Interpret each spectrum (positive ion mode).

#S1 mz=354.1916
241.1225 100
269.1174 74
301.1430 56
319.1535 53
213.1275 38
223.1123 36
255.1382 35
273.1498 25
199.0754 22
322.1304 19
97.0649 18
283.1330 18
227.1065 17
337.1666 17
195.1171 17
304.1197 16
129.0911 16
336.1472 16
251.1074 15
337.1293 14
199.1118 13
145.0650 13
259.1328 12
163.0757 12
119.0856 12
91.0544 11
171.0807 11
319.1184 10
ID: Tentative composition C18H28NO6+. Retention time: 5.0 min.
Peak assignments: 319.1535 C18H23O5+ (H2O + NH3 lost); 301.1430 C18H21O4+ (2 H2O + NH3 lost); 283.1330 C18H19O3+ (H9NO3 lost); 273.1498 C17H21O3+ (CH7NO3 lost); 269.1174 C17H17O3+ (CH11NO3 lost); 259.1328 C16H19O3+ (C2H9NO3 lost); 255.1382 C17H19O2+ (CH9NO4 lost); 251.1074 C17H15O2+; 241.1225 C16H17O2+; 227.1065 C15H15O2+; 223.1123 C16H15O+; 213.1275 C15H17O+; 195.1171 C15H15+; 171.0807 C12H11O+; 163.0757 C10H11O2+; 145.0650 C10H9O+; 129.0911 C7H13O2+; 119.0856 C9H11+; 97.0649 C6H9O+; 91.0544 C7H7+

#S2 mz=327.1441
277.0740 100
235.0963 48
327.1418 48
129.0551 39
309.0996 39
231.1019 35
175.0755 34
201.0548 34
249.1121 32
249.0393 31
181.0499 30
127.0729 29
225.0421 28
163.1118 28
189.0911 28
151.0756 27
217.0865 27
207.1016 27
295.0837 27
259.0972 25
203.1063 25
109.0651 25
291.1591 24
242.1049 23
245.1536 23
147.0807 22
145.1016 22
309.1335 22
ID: Tentative composition C16H23O7+. Retention time: 4.8 min.
Peak assignments: 327.1418 C16H23O7+ (precursor); 309.1335 C16H21O6+ (H2O lost); 259.0972 C15H15O4+ (CH8O3 lost); 249.1121 C14H17O4+ (C2H6O3 lost); 235.0963 C13H15O4+ (C3H8O3 lost); 231.1019 C14H15O3+ (C2H8O4 lost); 217.0865 C13H13O3+; 207.1016 C12H15O3+; 203.1063 C13H15O2+; 189.0911 C12H13O2+; 181.0499 C9H9O4+; 175.0755 C11H11O2+; 163.1118 C11H15O+; 151.0756 C9H11O2+; 147.0807 C10H11O+; 129.0551 C6H9O3+; 109.0651 C7H9O+

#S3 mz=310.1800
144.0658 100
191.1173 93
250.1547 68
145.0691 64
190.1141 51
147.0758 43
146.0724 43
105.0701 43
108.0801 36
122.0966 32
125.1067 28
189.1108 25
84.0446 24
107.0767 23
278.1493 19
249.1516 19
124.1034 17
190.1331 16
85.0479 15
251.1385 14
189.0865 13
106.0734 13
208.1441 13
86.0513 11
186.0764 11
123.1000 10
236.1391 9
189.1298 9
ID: Fragments with one fitting formula: 122.0966 C8H12N+, 105.0701 C8H9+, 84.0446 C4H6NO+. Often a marker: 84.0446 (glutamate or glutamine fragment); isomers are possible. Retention time: 5.6 min.

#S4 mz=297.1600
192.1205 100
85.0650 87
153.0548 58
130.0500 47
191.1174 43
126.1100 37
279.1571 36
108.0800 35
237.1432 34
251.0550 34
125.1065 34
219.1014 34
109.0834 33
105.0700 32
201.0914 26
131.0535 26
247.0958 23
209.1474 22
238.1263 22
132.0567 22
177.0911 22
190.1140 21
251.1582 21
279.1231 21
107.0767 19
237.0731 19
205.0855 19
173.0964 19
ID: Fragments with one fitting formula: 105.0700 C8H9+, 85.0650 C5H9O+. Retention time: 4.8 min.

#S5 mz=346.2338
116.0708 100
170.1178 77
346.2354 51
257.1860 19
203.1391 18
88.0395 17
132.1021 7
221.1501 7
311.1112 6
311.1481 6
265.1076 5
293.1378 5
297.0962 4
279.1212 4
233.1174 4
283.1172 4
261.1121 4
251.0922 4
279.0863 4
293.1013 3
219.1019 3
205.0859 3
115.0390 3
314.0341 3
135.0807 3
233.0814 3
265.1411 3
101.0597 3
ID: Tentative composition C16H32N3O5+. Retention time: 5.0 min.
Peak assignments: 346.2354 C16H32N3O5+ (precursor); 257.1860 C13H25N2O3+ (C3H7NO2 lost); 221.1501 C9H21N2O4+; 203.1391 C9H19N2O3+; 170.1178 C9H16NO2+; 132.1021 C6H14NO2+; 116.0708 C5H10NO2+; 88.0395 C3H6NO2+

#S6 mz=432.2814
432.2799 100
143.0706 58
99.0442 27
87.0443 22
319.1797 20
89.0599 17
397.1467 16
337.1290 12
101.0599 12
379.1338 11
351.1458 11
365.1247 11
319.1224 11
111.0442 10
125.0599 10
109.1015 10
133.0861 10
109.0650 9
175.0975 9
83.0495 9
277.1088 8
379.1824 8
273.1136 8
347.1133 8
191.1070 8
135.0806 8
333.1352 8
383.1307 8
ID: Tentative composition C18H42NO10+. Retention time: 5.4 min.
Peak assignments: 432.2799 C18H42NO10+ (precursor); 191.1070 C12H15O2+; 175.0975 C8H15O4+; 143.0706 C7H11O3+; 135.0806 C9H11O+; 133.0861 C6H13O3+; 125.0599 C7H9O2+; 111.0442 C6H7O2+; 109.1015 C8H13+; 109.0650 C7H9O+; 101.0599 C5H9O2+; 99.0442 C5H7O2+; 89.0599 C4H9O2+; 87.0443 C4H7O2+; 83.0495 C5H7O+

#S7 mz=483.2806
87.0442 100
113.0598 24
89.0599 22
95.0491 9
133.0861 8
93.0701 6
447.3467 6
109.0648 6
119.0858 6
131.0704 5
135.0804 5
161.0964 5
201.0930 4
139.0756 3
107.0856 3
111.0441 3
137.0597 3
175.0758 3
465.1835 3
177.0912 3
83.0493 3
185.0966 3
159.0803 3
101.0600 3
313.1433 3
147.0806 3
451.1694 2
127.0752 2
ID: C22H43O11+; most likely C22H42O11 as [M+H]+. No structure assigned. Retention time: 5.1 min.
Peak assignments: 161.0964 C11H13O+; 135.0804 C9H11O+; 133.0861 C6H13O3+; 131.0704 C6H11O3+; 119.0858 C9H11+; 113.0598 C6H9O2+; 109.0648 C7H9O+; 95.0491 C6H7O+; 93.0701 C7H9+; 89.0599 C4H9O2+; 87.0442 C4H7O2+

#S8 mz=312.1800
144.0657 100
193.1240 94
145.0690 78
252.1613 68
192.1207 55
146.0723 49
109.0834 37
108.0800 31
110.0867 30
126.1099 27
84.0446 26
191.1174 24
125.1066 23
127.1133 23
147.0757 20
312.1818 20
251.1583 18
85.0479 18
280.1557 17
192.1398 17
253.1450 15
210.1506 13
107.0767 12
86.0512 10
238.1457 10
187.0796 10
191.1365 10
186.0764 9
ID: Fragments with one fitting formula: 144.0657 C6H10NO3+, 84.0446 C4H6NO+. Often a marker: 84.0446 (glutamate or glutamine fragment); isomers are possible. Retention time: 5.5 min.

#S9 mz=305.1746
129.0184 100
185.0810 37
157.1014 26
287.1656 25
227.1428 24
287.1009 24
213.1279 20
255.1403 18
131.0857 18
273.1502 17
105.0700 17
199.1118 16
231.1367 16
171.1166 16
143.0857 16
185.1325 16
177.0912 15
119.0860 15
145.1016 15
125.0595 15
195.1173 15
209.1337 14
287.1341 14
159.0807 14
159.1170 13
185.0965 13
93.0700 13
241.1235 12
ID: Tentative composition C18H25O4+. This scan alone may not settle the call. Retention time: 5.0 min.
Peak assignments: 241.1235 C16H17O2+ (C2H8O2 lost); 227.1428 C16H19O+ (C2H6O3 lost); 213.1279 C15H17O+ (C3H8O3 lost); 209.1337 C16H17+ (C2H8O4 lost); 199.1118 C14H15O+; 195.1173 C15H15+; 185.1325 C14H17+; 185.0965 C13H13O+; 185.0810 C9H13O4+; 177.0912 C11H13O2+; 171.1166 C13H15+; 159.1170 C12H15+; 159.0807 C11H11O+; 157.1014 C12H13+; 143.0857 C11H11+; 129.0184 C5H5O4+; 125.0595 C7H9O2+; 119.0860 C9H11+; 105.0700 C8H9+; 93.0700 C7H9+

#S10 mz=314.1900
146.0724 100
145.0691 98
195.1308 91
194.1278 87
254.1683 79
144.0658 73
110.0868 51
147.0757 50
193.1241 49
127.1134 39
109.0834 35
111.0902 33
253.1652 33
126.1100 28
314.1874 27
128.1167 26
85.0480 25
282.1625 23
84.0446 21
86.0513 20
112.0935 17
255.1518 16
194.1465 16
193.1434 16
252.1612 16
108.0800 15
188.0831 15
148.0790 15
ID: Neutral losses: C2H4O2 to 254.1683. Fragments with one fitting formula: 84.0446 C4H6NO+. Often a marker: 84.0446 (glutamate or glutamine fragment); isomers are possible. Retention time: 5.6 min.

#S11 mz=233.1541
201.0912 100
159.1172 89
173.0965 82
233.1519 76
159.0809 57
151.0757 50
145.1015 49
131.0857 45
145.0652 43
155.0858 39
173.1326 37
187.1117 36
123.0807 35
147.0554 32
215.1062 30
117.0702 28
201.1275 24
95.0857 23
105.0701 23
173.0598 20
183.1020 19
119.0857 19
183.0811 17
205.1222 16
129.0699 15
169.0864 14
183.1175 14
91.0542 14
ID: Neutral losses: C2H4 to 205.1222, CH4O to 201.1275, C2H6O to 187.1117, C2H4O2 to 173.1326. Fragments with one fitting formula: 173.1326 C13H17+, 159.1172 C12H15+, 151.0757 C9H11O2+, 129.0699 C10H9+, 123.0807 C8H11O+, 119.0857 C9H11+, 117.0702 C9H9+, 105.0701 C8H9+, 95.0857 C7H11+, 91.0542 C7H7+. Retention time: 5.4 min.

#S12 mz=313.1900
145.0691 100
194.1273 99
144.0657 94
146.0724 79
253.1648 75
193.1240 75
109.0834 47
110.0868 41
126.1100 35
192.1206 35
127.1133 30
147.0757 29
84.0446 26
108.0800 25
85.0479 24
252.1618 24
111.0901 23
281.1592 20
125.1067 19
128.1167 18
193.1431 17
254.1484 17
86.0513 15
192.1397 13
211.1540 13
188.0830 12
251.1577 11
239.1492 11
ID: Fragments with one fitting formula: 84.0446 C4H6NO+. Often a marker: 84.0446 (glutamate or glutamine fragment); isomers are possible. Retention time: 5.5 min.

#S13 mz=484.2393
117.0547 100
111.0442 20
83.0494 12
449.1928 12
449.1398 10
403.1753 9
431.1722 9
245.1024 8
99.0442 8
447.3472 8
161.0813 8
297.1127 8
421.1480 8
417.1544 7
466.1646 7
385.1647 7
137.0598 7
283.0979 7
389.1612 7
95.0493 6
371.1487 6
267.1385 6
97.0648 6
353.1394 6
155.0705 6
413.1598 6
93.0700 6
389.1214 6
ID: Tentative composition C20H38NO12+. Retention time: 5.2 min.
Peak assignments: 245.1024 C11H17O6+; 161.0813 C7H13O4+; 155.0705 C8H11O3+; 137.0598 C8H9O2+; 117.0547 C5H9O3+; 111.0442 C6H7O2+; 99.0442 C5H7O2+; 97.0648 C6H9O+; 95.0493 C6H7O+; 93.0700 C7H9+; 83.0494 C5H7O+

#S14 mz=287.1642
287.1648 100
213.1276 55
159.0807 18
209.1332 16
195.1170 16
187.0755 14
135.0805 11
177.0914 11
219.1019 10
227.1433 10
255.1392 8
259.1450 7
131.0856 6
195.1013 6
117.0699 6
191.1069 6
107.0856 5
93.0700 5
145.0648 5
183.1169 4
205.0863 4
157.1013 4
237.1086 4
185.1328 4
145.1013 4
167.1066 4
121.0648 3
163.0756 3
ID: Tentative composition C18H23O3+. This scan alone may not settle the call. Retention time: 5.2 min.
Peak assignments: 287.1648 C18H23O3+ (precursor); 255.1392 C17H19O2+ (CH4O lost); 227.1433 C16H19O+ (C2H4O2 lost); 219.1019 C13H15O3+ (C5H8 lost); 213.1276 C15H17O+ (C3H6O2 lost); 209.1332 C16H17+ (C2H6O3 lost); 205.0863 C12H13O3+ (C6H10 lost); 195.1170 C15H15+ (C3H8O3 lost); 195.1013 C11H15O3+ (C7H8 lost); 191.1069 C12H15O2+ (C6H8O lost); 187.0755 C12H11O2+; 185.1328 C14H17+; 183.1169 C14H15+; 177.0914 C11H13O2+; 167.1066 C10H15O2+; 163.0756 C10H11O2+; 159.0807 C11H11O+; 157.1013 C12H13+; 145.0648 C10H9O+; 135.0805 C9H11O+; 121.0648 C8H9O+; 117.0699 C9H9+; 107.0856 C8H11+; 93.0700 C7H9+

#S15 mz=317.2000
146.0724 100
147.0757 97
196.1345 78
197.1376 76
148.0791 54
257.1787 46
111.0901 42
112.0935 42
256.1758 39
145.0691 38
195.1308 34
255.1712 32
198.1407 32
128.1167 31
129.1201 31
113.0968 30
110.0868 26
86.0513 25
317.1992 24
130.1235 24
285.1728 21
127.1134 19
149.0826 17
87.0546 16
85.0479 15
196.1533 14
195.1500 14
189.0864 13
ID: Neutral losses: CH4O to 285.1728, C2H4O2 to 257.1787. Retention time: 5.6 min.

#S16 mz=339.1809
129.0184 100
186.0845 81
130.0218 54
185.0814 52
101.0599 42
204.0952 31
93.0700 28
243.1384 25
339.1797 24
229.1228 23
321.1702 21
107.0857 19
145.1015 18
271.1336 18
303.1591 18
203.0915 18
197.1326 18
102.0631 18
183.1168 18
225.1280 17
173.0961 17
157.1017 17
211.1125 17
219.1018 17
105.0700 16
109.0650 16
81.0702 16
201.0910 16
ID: C18H27O6+; most likely C18H26O6 as [M+H]+. No structure assigned. Retention time: 5.5 min.
Peak assignments: 339.1797 C18H27O6+ (precursor); 321.1702 C18H25O5+ (H2O lost); 303.1591 C18H23O4+ (2 H2O lost); 271.1336 C17H19O3+ (CH8O3 lost); 243.1384 C16H19O2+ (C2H8O4 lost); 229.1228 C15H17O2+; 225.1280 C16H17O+; 219.1018 C13H15O3+; 211.1125 C15H15O+; 203.0915 C9H15O5+; 197.1326 C15H17+; 185.0814 C9H13O4+; 183.1168 C14H15+; 173.0961 C12H13O+; 157.1017 C12H13+; 129.0184 C5H5O4+; 109.0650 C7H9O+; 107.0857 C8H11+; 105.0700 C8H9+; 101.0599 C5H9O2+; 93.0700 C7H9+; 81.0702 C6H9+

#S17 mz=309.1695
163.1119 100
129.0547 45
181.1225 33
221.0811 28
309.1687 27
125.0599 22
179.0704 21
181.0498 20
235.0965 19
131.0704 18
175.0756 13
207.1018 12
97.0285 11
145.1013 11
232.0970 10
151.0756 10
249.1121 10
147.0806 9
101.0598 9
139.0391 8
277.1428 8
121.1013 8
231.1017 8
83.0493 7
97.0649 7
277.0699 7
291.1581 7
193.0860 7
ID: C17H25O5+; most likely C17H24O5 as [M+H]+. No structure assigned. Retention time: 5.2 min.
Peak assignments: 309.1687 C17H25O5+ (precursor); 277.1428 C16H21O4+ (CH4O lost); 249.1121 C14H17O4+ (C3H8O lost); 235.0965 C13H15O4+ (C4H10O lost); 231.1017 C14H15O3+ (C3H10O2 lost); 221.0811 C12H13O4+ (C5H12O lost); 207.1018 C12H15O3+; 193.0860 C11H13O3+; 181.1225 C11H17O2+; 181.0498 C9H9O4+; 179.0704 C10H11O3+; 175.0756 C11H11O2+; 163.1119 C11H15O+; 151.0756 C9H11O2+; 147.0806 C10H11O+; 139.0391 C7H7O3+; 131.0704 C6H11O3+; 129.0547 C6H9O3+; 125.0599 C7H9O2+; 121.1013 C9H13+; 101.0598 C5H9O2+; 97.0649 C6H9O+; 97.0285 C5H5O2+; 83.0493 C5H7O+

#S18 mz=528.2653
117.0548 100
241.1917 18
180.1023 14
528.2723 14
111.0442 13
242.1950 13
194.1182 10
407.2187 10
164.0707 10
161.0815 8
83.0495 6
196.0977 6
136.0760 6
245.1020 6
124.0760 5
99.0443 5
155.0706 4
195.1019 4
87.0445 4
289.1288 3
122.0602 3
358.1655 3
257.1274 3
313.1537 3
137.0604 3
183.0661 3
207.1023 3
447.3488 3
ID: Fragments with one fitting formula: 161.0815 C7H13O4+, 136.0760 C8H10NO+, 124.0760 C7H10NO+, 117.0548 C5H9O3+, 111.0442 C6H7O2+, 83.0495 C5H7O+. Retention time: 5.4 min.

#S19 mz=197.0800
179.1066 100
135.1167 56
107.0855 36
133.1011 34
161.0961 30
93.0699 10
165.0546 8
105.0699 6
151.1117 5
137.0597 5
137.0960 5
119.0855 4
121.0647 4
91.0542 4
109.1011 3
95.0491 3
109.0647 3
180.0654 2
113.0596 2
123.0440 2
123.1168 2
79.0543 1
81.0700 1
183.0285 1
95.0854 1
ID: Fragments with one fitting formula: 107.0855 C8H11+, 105.0699 C8H9+, 93.0699 C7H9+. Retention time: 4.9 min.

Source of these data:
Source given for the study: environmental samples
MS platform: Q Exactive
Extract: solid-phase extraction (PPL)
Material: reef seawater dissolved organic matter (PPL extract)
Setting: coral reef, Moorea
Dataset: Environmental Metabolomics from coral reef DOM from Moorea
